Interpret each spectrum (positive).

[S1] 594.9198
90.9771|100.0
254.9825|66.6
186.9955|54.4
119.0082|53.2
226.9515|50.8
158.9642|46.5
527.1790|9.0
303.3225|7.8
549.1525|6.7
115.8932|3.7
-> Likely inorganic or metal-containing ion. Estimated probability 0.65. It comes off at 0.9 min.

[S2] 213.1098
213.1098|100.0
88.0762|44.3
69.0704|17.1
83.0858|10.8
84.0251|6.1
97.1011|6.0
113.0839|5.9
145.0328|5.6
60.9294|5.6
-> Fragments with one fitting formula: 97.1011 C7H13+, 88.0762 C4H10NO+, 83.0858 C6H11+, 69.0704 C5H9+. It comes off at 0.8 min.

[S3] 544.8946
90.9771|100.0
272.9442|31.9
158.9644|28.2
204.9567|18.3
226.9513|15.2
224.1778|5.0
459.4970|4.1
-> Likely inorganic or metal-containing ion. Estimated probability 0.80. It comes off at 0.9 min.

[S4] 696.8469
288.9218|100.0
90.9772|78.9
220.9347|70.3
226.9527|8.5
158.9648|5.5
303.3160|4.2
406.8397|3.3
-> Likely inorganic or metal-containing ion. Estimated probability 0.80. It comes off at 0.9 min.

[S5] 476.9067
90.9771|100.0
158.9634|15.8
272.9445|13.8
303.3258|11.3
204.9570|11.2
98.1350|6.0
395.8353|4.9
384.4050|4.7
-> Likely inorganic or metal-containing ion. Estimated probability 0.80. It comes off at 0.9 min.

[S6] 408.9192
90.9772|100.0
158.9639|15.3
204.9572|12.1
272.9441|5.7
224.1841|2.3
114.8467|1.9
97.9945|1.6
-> Likely inorganic or metal-containing ion. Estimated probability 0.80. It comes off at 0.8 min.

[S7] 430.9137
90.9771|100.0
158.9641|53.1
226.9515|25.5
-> Reads as salt cluster ion (C6H6O12Na7+). Estimated probability 0.84. It comes off at 0.8 min.

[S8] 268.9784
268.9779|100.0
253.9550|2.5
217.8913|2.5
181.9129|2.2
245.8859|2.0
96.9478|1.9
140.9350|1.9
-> Likely inorganic or metal-containing ion. Estimated probability 0.65. It comes off at 0.8 min.

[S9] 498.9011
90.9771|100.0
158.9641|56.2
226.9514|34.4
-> Reads as salt cluster ion (C7H3O10F6Na6+). Estimated probability 0.96. It comes off at 0.9 min.

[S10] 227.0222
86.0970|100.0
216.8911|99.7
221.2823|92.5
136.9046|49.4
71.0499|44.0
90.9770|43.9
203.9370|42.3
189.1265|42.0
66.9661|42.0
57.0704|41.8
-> Likely inorganic or metal-containing ion. This scan alone may not settle the call. Estimated probability 0.78. It comes off at 0.7 min.

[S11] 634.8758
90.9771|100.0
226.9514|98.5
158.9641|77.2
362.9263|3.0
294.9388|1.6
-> Likely inorganic or metal-containing ion. Estimated probability 0.80. It comes off at 0.9 min.

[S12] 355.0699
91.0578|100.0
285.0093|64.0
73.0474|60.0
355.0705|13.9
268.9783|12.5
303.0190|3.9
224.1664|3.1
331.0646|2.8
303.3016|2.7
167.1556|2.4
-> Likely siloxane background ion. Estimated probability 0.95. It comes off at 0.8 min.

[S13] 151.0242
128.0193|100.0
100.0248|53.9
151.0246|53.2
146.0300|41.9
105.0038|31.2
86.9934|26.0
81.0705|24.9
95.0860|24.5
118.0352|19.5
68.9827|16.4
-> Unassigned. It comes off at 0.8 min.

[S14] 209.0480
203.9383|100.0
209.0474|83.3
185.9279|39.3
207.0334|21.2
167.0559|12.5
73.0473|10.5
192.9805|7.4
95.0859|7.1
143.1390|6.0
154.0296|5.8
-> Likely inorganic or metal-containing ion. Estimated probability 0.80. It comes off at 0.8 min.

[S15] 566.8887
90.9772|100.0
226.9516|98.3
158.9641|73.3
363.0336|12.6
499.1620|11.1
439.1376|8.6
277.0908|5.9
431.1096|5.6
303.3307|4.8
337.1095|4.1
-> Likely inorganic or metal-containing ion. Estimated probability 0.80. It comes off at 0.9 min.

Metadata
Organism: Nostoc sp. PCC 7120
Instrument: Q Exactive HF
This injection: extract: solid-phase extraction of supernatant; method: C18 reverse phase, positive ESI, Q Exactive HF; material: culture supernatant (SPE)
Title: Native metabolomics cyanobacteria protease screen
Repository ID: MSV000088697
